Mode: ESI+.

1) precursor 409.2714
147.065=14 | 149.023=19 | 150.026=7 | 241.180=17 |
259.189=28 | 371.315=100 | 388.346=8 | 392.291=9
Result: Ion formula C22H42KO4+; adduct and structure open. Another ion of the same compound would help confirm this. Much of the strong signal is not assigned to this ion. Retention 4.2 min.

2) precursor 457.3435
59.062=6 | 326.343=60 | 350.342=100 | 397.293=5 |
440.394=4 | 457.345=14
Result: Ion formula probably C28H45N2O3+. Another ion of the same compound would help confirm this. Retention 4.3 min.

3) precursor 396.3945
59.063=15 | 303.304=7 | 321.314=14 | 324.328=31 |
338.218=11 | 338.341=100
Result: Ranked ion formulas (unconfirmed): C24H50N3O+ (score 0.25, explains 51%). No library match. Retention 4.3 min.

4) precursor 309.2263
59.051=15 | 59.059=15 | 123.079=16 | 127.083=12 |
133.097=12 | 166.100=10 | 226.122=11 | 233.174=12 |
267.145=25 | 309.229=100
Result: No confident formula. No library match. Retention 4.4 min.

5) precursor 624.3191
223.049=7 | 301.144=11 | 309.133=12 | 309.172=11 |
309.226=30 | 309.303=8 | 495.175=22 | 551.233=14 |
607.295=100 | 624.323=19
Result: Ranked ion formulas (unconfirmed): C28H50NO14+ (score 0.15, explains 94%). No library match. Retention 4.4 min.

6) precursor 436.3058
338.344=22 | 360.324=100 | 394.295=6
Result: Ranked ion formulas (unconfirmed): C25H42NO5+ (score 0.61, explains 52%). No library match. Retention 4.5 min.

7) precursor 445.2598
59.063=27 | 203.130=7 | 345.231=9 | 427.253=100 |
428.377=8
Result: Ranked ion formulas (unconfirmed): C27H33N4O2+ (score 0.35, explains 51%). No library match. Retention 4.6 min.

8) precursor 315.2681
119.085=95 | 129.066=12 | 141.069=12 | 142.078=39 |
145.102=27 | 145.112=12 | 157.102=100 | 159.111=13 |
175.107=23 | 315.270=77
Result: Ranked ion formulas (unconfirmed): C22H35O+ (score 0.81, explains 64%). If C22H35O+: main product ions: 157.102 C12H13+, 145.102 C11H13+, 141.069 C11H9+, 119.085 C9H11+. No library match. Retention 4.7 min.

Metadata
Species: Mus musculus
Genotype: wild type
Time: 1 year old
Material: retinal tissue
Dataset: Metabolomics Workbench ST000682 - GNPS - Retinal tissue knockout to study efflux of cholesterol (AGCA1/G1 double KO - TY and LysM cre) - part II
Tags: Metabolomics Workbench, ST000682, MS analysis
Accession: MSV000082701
